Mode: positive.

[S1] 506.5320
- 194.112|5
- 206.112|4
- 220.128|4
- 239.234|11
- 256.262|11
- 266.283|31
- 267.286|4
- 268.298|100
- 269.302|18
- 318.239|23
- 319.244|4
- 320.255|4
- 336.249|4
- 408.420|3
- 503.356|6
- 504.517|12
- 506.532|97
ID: Best ion formula, uncertain: C34H68NO+. RT = 9.6 min

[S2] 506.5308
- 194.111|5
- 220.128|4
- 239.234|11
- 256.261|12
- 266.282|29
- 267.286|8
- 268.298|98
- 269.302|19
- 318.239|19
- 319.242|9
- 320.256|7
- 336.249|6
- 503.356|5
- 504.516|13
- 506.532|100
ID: Best ion formula, uncertain: C34H68NO+. RT = 9.7 min

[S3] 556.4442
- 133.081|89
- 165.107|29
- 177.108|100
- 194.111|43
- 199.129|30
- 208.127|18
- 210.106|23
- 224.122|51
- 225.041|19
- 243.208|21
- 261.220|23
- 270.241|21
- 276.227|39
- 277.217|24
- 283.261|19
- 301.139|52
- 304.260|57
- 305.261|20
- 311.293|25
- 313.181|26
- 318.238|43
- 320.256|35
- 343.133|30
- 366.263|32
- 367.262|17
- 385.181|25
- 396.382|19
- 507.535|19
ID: Best ion formula, uncertain: C28H62NO9+. A better scan would help confirm this. Much of the strong signal is not assigned to this ion. RT = 10.4 min

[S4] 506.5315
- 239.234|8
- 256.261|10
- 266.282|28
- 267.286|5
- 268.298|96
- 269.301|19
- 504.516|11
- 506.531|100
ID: Best ion formula, uncertain: C34H68NO+. RT = 10.9 min

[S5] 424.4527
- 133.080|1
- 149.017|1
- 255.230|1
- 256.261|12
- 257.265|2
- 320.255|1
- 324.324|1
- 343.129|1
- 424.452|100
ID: Composition C28H58NO+; not identified further. A better scan would help confirm this. RT = 11.0 min

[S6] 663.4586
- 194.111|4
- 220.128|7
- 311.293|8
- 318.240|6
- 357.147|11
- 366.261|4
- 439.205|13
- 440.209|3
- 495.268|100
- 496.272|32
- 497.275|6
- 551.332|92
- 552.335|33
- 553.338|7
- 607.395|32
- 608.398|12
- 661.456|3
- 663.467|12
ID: Likely Tris(2,4-di-tert-butylphenyl)phosphate, CC(C)(C)c1ccc(OP(=O)(Oc2ccc(C(C)(C)C)cc2C(C)(C)C)Oc2ccc(C(C)(C)C)cc2C(C)(C)C)c(C(C)(C)C)c1 (C42H63O4P, [M+H]+). RT = 11.8 min

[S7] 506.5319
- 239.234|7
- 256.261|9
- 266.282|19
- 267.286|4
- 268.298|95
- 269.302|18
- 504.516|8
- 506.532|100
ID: Best ion formula, uncertain: C34H68NO+. RT = 12.0 min

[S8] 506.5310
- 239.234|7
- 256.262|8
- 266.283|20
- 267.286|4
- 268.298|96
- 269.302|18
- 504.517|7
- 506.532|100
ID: Best ion formula, uncertain: C34H68NO+. RT = 12.0 min

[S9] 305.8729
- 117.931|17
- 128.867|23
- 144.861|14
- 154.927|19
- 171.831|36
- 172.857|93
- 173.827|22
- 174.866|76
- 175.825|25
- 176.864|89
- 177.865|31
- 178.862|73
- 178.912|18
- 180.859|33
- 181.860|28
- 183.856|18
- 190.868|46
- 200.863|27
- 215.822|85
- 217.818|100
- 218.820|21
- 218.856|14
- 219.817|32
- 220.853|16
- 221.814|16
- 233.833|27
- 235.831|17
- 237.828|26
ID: Reads as inorganic or metal-containing ion. RT = 14.4 min

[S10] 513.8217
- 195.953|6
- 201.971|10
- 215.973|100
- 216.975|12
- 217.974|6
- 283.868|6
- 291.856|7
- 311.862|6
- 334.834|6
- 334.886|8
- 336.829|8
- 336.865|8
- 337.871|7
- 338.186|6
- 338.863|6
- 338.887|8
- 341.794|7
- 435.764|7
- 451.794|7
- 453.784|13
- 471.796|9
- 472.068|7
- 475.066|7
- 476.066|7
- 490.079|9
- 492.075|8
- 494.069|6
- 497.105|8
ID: Reads as inorganic or metal-containing ion. RT = 14.8 min

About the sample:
Organism or sample type: Aspergillus nidulans
Acquired on: impact II
This injection: strain: FGSC A4; medium: AF6; method: Bruker impact II
Study: Aspergillus nidulans FGSC A4 in different media
